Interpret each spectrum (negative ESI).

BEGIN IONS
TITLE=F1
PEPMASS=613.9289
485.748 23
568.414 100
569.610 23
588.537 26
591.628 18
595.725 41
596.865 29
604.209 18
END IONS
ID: Reads as inorganic or metal-containing ion. RT 15.9 min. Energy setting: 35.

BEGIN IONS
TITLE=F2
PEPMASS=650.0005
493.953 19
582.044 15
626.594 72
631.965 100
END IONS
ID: Reads as inorganic or metal-containing ion. The spectrum may be mixed. RT 19.6 min. Energy setting: 35.

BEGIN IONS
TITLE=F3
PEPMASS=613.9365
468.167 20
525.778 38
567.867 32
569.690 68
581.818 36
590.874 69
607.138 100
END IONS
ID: Reads as inorganic or metal-containing ion. RT 21.0 min. Energy setting: 35.

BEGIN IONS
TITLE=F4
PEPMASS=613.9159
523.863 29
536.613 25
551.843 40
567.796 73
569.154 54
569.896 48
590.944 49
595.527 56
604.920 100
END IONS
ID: Reads as inorganic or metal-containing ion. The spectrum may be mixed. RT 22.7 min. Energy setting: 35.

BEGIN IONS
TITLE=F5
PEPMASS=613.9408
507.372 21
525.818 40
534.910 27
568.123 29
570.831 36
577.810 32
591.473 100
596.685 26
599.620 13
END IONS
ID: Reads as inorganic or metal-containing ion. RT 16.7 min. Energy setting: 35.

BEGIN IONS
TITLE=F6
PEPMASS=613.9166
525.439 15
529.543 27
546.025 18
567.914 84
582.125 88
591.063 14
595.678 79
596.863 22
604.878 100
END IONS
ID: Reads as inorganic or metal-containing ion. RT 21.8 min. Energy setting: 35.

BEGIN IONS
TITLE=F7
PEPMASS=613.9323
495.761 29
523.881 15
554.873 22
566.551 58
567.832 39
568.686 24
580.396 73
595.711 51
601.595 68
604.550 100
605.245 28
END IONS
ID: Reads as inorganic or metal-containing ion. The spectrum may be mixed. RT 17.5 min. Energy setting: 35.

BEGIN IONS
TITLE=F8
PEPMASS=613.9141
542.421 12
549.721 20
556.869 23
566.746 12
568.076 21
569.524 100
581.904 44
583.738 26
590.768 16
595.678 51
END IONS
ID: Reads as inorganic or metal-containing ion. RT 18.8 min. Energy setting: 35.

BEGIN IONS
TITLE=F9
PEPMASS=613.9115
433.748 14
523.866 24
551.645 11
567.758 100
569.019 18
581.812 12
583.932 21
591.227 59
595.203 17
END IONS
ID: Reads as inorganic or metal-containing ion. The spectrum may be mixed. RT 18.0 min. Energy setting: 35.

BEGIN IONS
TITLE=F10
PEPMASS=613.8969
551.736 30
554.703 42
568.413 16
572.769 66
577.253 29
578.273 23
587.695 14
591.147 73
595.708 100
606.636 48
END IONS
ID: Reads as inorganic or metal-containing ion. The spectrum may be mixed. RT 18.6 min. Energy setting: 35.

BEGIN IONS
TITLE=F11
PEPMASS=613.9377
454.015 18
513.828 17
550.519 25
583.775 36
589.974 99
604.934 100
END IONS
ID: Reads as inorganic or metal-containing ion. RT 22.8 min. Energy setting: 35.

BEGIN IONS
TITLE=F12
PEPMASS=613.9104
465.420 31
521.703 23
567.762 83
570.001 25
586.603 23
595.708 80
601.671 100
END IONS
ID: Reads as inorganic or metal-containing ion. The spectrum may be mixed. RT 22.1 min. Energy setting: 35.

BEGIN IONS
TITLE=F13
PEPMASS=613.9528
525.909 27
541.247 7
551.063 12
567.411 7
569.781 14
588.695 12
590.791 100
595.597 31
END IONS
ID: Reads as inorganic or metal-containing ion. The spectrum may be mixed. RT 23.7 min. Energy setting: 35.

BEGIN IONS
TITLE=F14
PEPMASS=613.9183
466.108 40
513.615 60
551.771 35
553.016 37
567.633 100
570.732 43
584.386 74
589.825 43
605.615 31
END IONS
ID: Reads as inorganic or metal-containing ion. RT 16.9 min. Energy setting: 35.

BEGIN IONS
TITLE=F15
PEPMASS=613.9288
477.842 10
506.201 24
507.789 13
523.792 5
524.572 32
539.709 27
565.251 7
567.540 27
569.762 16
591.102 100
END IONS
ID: Reads as inorganic or metal-containing ion. The spectrum may be mixed. RT 22.1 min. Energy setting: 35.

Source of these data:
Acquired on: LTQ-FT (Thermo Fisher Scientific)
Sample metadata: a blank or control run
Study: LC-MS analysis of parsley
